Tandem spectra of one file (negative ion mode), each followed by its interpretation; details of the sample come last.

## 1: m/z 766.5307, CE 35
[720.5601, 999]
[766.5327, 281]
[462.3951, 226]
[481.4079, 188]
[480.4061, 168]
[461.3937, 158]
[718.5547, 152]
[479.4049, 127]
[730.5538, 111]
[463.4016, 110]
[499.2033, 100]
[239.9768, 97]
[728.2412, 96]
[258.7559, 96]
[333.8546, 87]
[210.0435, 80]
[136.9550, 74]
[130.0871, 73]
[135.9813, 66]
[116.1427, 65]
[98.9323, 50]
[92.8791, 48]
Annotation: Formula: undetermined. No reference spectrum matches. The spectrum may be mixed. Eluted at 4.3 min.

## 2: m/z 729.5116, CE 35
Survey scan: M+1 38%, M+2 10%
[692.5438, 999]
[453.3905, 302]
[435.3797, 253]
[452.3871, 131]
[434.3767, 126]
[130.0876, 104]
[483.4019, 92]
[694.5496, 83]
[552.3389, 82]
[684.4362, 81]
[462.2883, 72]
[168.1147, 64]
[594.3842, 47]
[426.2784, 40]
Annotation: Ion formula probably C40H73O11-. This ion alone may not settle the call. Much of the strong signal is not assigned to this ion. Eluted at 4.3 min.

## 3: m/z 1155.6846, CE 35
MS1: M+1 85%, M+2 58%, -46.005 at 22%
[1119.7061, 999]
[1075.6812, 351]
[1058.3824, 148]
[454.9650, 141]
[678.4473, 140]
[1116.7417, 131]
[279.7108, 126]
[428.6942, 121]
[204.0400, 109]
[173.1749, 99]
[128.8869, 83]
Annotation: Mass differences fit HCl to 1119.7061. Formula: undetermined. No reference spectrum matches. Eluted at 6.0 min.

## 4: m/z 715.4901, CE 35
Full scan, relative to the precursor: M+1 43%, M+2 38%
[679.5182, 999] [C40H71O8- (loss of HCl)]
[385.8052, 221]
[267.1342, 212] [C12H24ClO4-]
[121.0154, 205]
[463.9579, 198]
[104.1158, 187]
[124.0117, 186]
Annotation: Ion formula probably C40H72ClO8-. This ion alone may not settle the call. Confidence 0.74. Eluted at 5.2 min.

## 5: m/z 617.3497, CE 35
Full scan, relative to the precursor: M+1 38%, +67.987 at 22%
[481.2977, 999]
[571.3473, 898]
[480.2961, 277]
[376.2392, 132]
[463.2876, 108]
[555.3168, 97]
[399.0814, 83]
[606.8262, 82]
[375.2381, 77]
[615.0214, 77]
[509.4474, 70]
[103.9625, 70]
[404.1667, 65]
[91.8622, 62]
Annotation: Mass differences fit CH2O2 to 571.3473. Ranked ion formulas (unconfirmed): C39H45N4O3- (71% of fragment height). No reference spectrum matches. Eluted at 6.1 min.

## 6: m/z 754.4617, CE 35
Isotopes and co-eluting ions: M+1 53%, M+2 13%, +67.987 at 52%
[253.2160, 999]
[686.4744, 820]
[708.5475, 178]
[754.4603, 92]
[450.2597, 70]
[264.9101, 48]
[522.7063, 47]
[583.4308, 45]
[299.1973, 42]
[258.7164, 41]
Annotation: Ranked ion formulas (unconfirmed): C40H69NO10P- (65% of fragment height). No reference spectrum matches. Eluted at 5.7 min.

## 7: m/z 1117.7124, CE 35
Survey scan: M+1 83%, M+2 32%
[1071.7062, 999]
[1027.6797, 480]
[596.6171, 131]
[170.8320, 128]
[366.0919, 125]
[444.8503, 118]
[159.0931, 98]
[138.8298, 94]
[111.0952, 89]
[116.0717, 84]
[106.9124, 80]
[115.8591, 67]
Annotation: Mass differences fit CH2O2 to 1071.7062. Formula: undetermined. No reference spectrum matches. Eluted at 5.9 min.

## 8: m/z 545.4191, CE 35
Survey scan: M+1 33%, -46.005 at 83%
[545.4188, 999] [C34H57O5- precursor]
[499.4138, 598] [C33H55O3- (loss of CH2O2)]
[499.3074, 123]
[481.2964, 92]
[501.4305, 68] [C33H57O3- (loss of CO2)]
[499.4541, 65]
[339.9070, 32]
[253.8903, 31]
[386.0708, 31]
[98.1227, 27]
[124.9889, 27]
Annotation: Ion formula probably C34H57O5-. Confidence 0.65. Eluted at 5.1 min.

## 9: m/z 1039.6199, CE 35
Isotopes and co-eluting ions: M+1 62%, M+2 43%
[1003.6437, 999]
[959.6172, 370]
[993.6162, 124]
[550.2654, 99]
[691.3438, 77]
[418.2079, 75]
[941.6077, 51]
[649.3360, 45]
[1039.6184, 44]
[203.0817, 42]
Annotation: Mass differences fit HCl to 1003.6437, CH2O2 to 993.6162. Formula: undetermined. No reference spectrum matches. Eluted at 3.9 min.

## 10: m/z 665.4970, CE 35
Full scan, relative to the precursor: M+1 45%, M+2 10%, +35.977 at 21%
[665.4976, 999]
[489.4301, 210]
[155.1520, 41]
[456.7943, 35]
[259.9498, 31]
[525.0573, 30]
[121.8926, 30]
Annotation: Ranked ion formulas (unconfirmed): C39H69O8- (33% of fragment height). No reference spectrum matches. Eluted at 4.5 min.

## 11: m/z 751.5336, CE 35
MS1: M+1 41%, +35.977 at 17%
[751.5334, 999] [C43H75O10- precursor]
[693.4913, 443] [C40H69O9- (loss of C3H6O)]
[736.5098, 342]
[721.4861, 328] [C41H69O10- (loss of C2H6)]
[551.0452, 47]
[303.3676, 44]
[151.8466, 37]
[169.9203, 36]
[148.1632, 36]
[278.2653, 36]
[161.9415, 34]
[157.9174, 34]
[112.9848, 30]
[108.9724, 28]
[114.8763, 24]
[92.8619, 19]
Annotation: Ion formula probably C43H75O10-. Eluted at 5.8 min.

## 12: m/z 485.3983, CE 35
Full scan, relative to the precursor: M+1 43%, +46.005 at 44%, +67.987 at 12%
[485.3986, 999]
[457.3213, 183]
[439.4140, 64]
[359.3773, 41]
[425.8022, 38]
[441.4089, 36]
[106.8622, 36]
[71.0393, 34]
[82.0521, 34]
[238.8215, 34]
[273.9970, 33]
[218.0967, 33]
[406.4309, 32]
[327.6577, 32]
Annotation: Ion formula probably C32H53O3-. This ion alone may not settle the call. Eluted at 4.4 min.

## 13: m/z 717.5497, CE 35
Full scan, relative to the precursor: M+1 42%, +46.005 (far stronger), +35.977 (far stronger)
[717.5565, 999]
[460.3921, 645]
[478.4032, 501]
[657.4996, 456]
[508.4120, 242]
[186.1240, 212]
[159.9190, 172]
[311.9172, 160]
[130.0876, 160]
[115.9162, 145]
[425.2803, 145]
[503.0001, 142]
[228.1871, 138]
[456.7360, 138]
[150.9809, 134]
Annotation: Ranked ion formulas (unconfirmed): C39H78N2O7P- (71% of fragment height). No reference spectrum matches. Eluted at 4.3 min.

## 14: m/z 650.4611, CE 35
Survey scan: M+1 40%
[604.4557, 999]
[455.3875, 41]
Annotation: Mass differences fit CH2O2 to 604.4557. Ranked ion formulas (unconfirmed): C37H64NO8- (62% of fragment height); C34H68NO8S- (68% of fragment height); C44H60NO3- (62% of fragment height). If C37H64NO8-: main product ions: 604.4557 C36H62NO6-, 455.3875 C31H51O2-. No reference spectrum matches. Eluted at 5.2 min.

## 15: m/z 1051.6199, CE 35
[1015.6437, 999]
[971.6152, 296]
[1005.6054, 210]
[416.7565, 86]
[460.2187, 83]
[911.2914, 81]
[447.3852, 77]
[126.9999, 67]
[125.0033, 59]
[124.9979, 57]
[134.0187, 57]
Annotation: Mass differences fit HCl to 1015.6437, CH2O2 to 1005.6054. Formula: undetermined. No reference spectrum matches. Eluted at 3.8 min.

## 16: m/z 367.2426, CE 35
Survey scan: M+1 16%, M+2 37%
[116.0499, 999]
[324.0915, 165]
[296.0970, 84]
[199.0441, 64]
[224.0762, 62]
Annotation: Ranked ion formulas (unconfirmed): C20H35N2O2S- (60% of fragment height). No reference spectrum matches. Eluted at 3.8 min.

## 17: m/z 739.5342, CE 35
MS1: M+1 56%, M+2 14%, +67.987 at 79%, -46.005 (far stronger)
[693.5281, 999] [C41H73O8- (loss of CH2O2)]
[517.4601, 167] [C34H61O3-]
Annotation: Ion formula probably C42H75O10-. This ion alone may not settle the call. Confidence 0.52. Eluted at 5.6 min.

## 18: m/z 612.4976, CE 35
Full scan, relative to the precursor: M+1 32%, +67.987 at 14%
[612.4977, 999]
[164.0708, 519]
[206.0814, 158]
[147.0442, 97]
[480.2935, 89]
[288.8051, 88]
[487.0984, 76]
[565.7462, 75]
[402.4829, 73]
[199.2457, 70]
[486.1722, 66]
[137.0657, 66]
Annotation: Ranked ion formulas (unconfirmed): C39H66NO4- (39% of fragment height). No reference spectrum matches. Eluted at 6.1 min.

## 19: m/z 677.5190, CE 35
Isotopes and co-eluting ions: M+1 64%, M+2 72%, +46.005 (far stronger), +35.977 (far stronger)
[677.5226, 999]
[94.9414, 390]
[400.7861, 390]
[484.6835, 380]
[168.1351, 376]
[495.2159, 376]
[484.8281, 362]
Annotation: Likely inorganic or metal-containing ion. Confidence 0.65. Eluted at 4.2 min.

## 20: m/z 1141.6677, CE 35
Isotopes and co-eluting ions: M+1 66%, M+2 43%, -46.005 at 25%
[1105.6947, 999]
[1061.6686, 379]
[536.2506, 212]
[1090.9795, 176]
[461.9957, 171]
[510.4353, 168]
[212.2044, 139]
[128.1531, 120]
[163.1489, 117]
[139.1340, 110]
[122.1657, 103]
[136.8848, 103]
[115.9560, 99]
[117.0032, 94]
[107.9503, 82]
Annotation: Mass differences fit HCl to 1105.6947. Formula: undetermined. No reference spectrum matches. Eluted at 5.8 min.

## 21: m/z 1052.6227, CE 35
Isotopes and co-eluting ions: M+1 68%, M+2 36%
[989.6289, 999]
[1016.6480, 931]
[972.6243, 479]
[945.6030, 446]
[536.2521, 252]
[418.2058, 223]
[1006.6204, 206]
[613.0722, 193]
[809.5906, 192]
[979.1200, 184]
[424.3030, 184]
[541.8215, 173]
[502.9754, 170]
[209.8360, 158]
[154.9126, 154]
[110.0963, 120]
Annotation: Mass differences fit HCl to 1016.6480, CH2O2 to 1006.6204. Formula: undetermined. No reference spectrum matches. Eluted at 3.8 min.

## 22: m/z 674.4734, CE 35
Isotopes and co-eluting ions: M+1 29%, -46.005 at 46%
[253.2161, 999] [C16H29O2-]
[674.4745, 797] [C36H69NO8P- precursor]
[241.2163, 588] [C15H29O2-]
[628.4680, 286] [C35H67NO6P- (loss of CH2O2)]
[97.0576, 270]
[97.8663, 230]
[451.9140, 222]
[231.0139, 221]
[622.2361, 215]
[245.9556, 214]
[342.1205, 214]
[483.4090, 208]
[482.3215, 193] [C23H49NO7P-]
Annotation: Ion formula probably C36H69NO8P-. Confidence 0.70. Eluted at 6.0 min.

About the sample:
Organism: Homo sapiens
Mass spectrometer: Obitrap ID-X Tribrid
This injection: time: 834 days post-mortem; clinical group: deceased body donor; material: tibial bone; method: HILIC, negative ESI, metabolomics; decomposition stage: Skeletonised
Dataset: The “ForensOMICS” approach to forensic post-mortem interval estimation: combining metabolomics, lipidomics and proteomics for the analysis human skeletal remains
